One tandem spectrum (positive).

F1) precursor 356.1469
123.0414  49 "C5H8NaO2+" / 123.0803  61 "C8H11O+" / 193.9099  45 / 198.1118  48 "C10H16NO3+" / 209.0781  92 "C9H14NaO4+" / 229.0859  60 "C14H13O3+" / 252.0762  51 "C14H13NaO3+•" / 271.9619  44 / 356.1467  999 "C18H23NNaO5+ (precursor)"
Best ion formula, uncertain: C18H23NNaO5+. Confidence 0.52. Eluted at 4.0 min.
Chance of each structure for C18H23NO5 [M+Na]+: COc1ccc(OC)c(NC(=O)C23CCC(C)(C(=O)O2)C3(C)C)c1: 17% | O=C(O)C(Cc1ccccc1)NC(=O)C1COC2(CCCCC2)O1: 4% | something else: 79%

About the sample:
Acquired on: Q Exactive
Method: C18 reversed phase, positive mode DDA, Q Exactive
Run type: pooled QC
Dataset: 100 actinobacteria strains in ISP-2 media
